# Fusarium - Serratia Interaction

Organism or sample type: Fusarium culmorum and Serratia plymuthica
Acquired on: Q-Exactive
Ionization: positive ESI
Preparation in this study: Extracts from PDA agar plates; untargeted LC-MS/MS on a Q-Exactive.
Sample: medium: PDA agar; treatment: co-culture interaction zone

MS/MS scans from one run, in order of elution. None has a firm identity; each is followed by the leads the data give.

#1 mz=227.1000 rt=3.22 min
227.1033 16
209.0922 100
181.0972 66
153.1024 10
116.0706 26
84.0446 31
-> Ion C10H15N2O4+, likely [M+H]+ of C10H14N2O4; structure open. Class: Carboxylic acids and derivatives. Confidence 0.83.
Peaks:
  227.1033: C10H15N2O4+ precursor
  209.0922: C10H13N2O3+ loss of H2O
  181.0972: C9H13N2O2+ loss of CH2O2
  153.1024: C8H13N2O+ loss of C2H2O3
  116.0706: C5H10NO2+
  84.0446: C4H6NO+

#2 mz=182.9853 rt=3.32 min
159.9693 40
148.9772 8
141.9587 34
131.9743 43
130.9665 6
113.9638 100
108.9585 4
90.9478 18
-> Reads as inorganic or metal-containing ion. Confidence 0.80.

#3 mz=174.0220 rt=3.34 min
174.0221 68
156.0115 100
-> Tentatively 2-(1-hydroxyethyl)-1,3-thiazole-4-carboxylic acid, CC(O)c1nc(C(=O)O)cs1 (C6H7NO3S, [M+H]+). Class: Azoles. Confidence 0.70.
Peaks:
  174.0221: C6H8NO3S+ precursor
  156.0115: C6H6NO2S+ loss of H2O
Ranked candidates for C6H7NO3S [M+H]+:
  2-(1-hydroxyethyl)-1,3-thiazole-4-carboxylic acid, CC(O)c1nc(C(=O)O)cs1: 0.70
  something else: 0.30

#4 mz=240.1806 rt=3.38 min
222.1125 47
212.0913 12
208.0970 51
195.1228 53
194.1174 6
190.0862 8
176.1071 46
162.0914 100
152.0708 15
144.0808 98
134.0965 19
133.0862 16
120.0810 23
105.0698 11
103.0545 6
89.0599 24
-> The ion is C10H26NO5+. This scan alone may not settle the call. Some main peaks are unassigned, so the spectrum may be mixed.

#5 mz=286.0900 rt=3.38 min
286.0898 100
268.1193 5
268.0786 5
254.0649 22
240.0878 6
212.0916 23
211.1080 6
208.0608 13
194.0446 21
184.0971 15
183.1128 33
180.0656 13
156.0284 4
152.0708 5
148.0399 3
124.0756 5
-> Ion formula probably C10H17NNaO7+. Confidence 0.51.
Peaks:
  286.0898: C10H17NNaO7+ precursor
  268.0786: C10H15NNaO6+ loss of H2O
  254.0649: C9H13NNaO6+ loss of CH4O
  212.0916: C10H14NO4+ loss of H3NaO3
  208.0608: C10H10NO4+ loss of H7NaO3
  194.0446: C9H8NO4+ loss of CH9NaO3
  184.0971: C9H14NO3+
  180.0656: C9H10NO3+
  156.0284: C6H6NO4+
  152.0708: C8H10NO2+
  148.0399: C8H6NO2+
  124.0756: C7H10NO+

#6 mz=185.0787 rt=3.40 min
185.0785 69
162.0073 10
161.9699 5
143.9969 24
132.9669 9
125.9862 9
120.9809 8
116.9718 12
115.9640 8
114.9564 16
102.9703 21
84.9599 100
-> The ion is C7H14NaO4+. Another ion of the same compound would help confirm this. Some main peaks are unassigned, so the spectrum may be mixed.

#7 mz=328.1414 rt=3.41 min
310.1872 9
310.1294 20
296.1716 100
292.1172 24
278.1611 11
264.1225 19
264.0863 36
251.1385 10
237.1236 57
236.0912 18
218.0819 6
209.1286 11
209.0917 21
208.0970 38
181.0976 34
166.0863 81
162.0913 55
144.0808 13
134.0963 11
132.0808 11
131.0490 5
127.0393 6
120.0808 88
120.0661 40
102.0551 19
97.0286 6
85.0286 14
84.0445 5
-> By mass alone: 144.0808 C10H10N+, 134.0963 C9H12N+, 132.0808 C9H10N+, 127.0393 C6H7O3+, 120.0808 C8H10N+, 120.0661 C4H10NO3+, 102.0551 C4H8NO2+, 97.0286 C5H5O2+, 85.0286 C4H5O2+. Commonly read as 120.0808 (phenylalanine immonium), though other structures fit. No formula scored well. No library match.

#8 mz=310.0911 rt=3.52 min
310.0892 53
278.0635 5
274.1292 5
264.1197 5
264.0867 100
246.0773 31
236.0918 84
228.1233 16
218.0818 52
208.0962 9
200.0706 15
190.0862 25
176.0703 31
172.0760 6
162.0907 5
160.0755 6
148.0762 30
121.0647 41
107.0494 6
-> Ion formula probably C12H17NNaO7+. Another ion of the same compound would help confirm this. Confidence 0.65.
Peaks:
  310.0892: C12H17NNaO7+ precursor
  278.0635: C11H13NNaO6+ loss of CH4O
  236.0918: C12H14NO4+ loss of H3NaO3
  218.0818: C12H12NO3+ loss of H5NaO4
  208.0962: C11H14NO3+
  190.0862: C11H12NO2+
  176.0703: C10H10NO2+
  172.0760: C11H10NO+
  162.0907: C10H12NO+
  160.0755: C10H10NO+
  148.0762: C9H10NO+
  121.0647: C8H9O+
  107.0494: C7H7O+

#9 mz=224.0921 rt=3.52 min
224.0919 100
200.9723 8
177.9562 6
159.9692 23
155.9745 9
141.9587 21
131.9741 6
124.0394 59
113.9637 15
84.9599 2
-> Ion formula probably C11H14NO4+.

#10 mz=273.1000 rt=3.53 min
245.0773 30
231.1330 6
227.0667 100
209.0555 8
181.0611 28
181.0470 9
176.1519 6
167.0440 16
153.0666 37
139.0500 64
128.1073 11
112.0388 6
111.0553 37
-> By mass alone: 139.0500 C6H7N2O2+, 128.1073 C7H14NO+, 112.0388 C5H6NO2+, 111.0553 C5H7N2O+. No formula scored well. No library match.

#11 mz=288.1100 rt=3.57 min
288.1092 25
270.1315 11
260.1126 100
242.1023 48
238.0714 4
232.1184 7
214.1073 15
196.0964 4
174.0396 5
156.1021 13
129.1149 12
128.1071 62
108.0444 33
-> Ion formula probably C12H18NO7+. Confidence 0.79.
Peaks:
  288.1092: C12H18NO7+ precursor
  260.1126: C11H18NO6+ loss of CO
  242.1023: C11H16NO5+ loss of CH2O2
  238.0714: C11H12NO5+ loss of CH6O2
  232.1184: C10H18NO5+ loss of C2O2
  214.1073: C10H16NO4+ loss of C2H2O3
  196.0964: C10H14NO3+ loss of C2H4O4
  174.0396: C6H8NO5+
  156.1021: C8H14NO2+
  128.1071: C7H14NO+
  108.0444: C6H6NO+

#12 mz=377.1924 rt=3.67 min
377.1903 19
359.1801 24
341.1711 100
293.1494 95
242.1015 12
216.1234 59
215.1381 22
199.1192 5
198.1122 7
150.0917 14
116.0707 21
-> Ion C16H29N2O8+, likely [M+H]+ of C16H28N2O8; structure open. Class: Carboxylic acids and derivatives. Confidence 0.89.
Peaks:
  377.1903: C16H29N2O8+ precursor
  359.1801: C16H27N2O7+ loss of H2O
  341.1711: C16H25N2O6+ loss of 2 H2O
  293.1494: C15H21N2O4+ loss of CH8O4
  242.1015: C11H16NO5+
  216.1234: C10H18NO4+
  215.1381: C10H19N2O3+
  198.1122: C10H16NO3+
  150.0917: C9H12NO+
  116.0707: C5H10NO2+
Ranked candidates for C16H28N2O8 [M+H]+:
  CC(C)C(NCC(=O)C(O)C(O)C(O)CO)C(=O)N1CCCC1C(=O)O (in silico): 0.09
  CC(C)C(NCC1(O)OC(CO)C(O)C1O)C(=O)N1CCCC1C(=O)O (in silico): 0.05
  something else: 0.86

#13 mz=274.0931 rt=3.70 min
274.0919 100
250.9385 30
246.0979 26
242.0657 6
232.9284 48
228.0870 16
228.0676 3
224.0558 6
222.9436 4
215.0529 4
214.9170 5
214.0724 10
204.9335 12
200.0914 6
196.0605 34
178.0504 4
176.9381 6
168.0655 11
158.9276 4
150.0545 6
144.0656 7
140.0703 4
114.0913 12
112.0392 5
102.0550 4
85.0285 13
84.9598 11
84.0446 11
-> Ion formula probably C11H16NO7+. Class: Carboxylic acids and derivatives. Confidence 0.78.
Peaks:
  274.0919: C11H16NO7+ precursor
  246.0979: C10H16NO6+ loss of CO
  242.0657: C10H12NO6+ loss of CH4O
  228.0870: C10H14NO5+ loss of CH2O2
  224.0558: C10H10NO5+ loss of CH6O2
  200.0914: C9H14NO4+ loss of C2H2O3
  196.0605: C9H10NO4+ loss of C2H6O3
  178.0504: C9H8NO3+ loss of C2H8O4
  168.0655: C8H10NO3+
  150.0545: C8H8NO2+
  144.0656: C6H10NO3+
  140.0703: C7H10NO2+
  114.0913: C6H12NO+
  112.0392: C5H6NO2+
  102.0550: C4H8NO2+
  85.0285: C4H5O2+
  84.0446: C4H6NO+

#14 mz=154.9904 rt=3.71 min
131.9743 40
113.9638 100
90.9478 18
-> Reads as inorganic or metal-containing ion. Confidence 0.80.

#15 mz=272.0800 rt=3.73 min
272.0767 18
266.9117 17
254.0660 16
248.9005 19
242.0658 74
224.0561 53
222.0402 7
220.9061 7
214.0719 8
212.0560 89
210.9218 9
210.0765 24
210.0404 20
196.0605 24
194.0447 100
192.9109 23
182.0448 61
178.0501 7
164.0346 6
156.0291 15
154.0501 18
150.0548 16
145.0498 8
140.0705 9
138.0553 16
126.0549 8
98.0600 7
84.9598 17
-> Reads as metal adduct ion. Confidence 0.62.

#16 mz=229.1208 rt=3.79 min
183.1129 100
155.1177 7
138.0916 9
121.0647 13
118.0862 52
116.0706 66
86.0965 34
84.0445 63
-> By mass alone: 121.0647 C8H9O+, 86.0965 C5H12N+. Commonly read as 86.0965 (leucine or isoleucine immonium), though other structures fit. No formula scored well. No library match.

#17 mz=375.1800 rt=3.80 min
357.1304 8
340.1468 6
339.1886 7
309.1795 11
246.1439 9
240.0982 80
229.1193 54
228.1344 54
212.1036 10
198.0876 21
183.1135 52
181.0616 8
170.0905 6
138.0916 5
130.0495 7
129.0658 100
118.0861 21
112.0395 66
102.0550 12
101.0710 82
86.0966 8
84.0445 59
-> By mass alone: 130.0495 C5H8NO3+, 129.0658 C5H9N2O2+, 118.0861 C5H12NO2+, 112.0395 C5H6NO2+, 102.0550 C4H8NO2+, 101.0710 C4H9N2O+, 86.0966 C5H12N+, 84.0445 C4H6NO+. Commonly read as 84.0445 (glutamate or glutamine fragment), though other structures fit. No formula scored well. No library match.

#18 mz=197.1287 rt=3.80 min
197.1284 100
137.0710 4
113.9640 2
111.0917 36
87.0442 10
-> Ion C10H17N2O2+, likely [M+H]+ of C10H16N2O2; structure open. Confidence 0.82.
Peaks:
  197.1284: C10H17N2O2+ precursor
  137.0710: C7H9N2O+ loss of C3H8O
  111.0917: C6H11N2+ loss of C4H6O2
  87.0442: C4H7O2+

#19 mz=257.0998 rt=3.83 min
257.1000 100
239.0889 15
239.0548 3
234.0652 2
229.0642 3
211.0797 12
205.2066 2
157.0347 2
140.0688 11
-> Ion formula probably C10H18NaO6+. This scan alone may not settle the call.
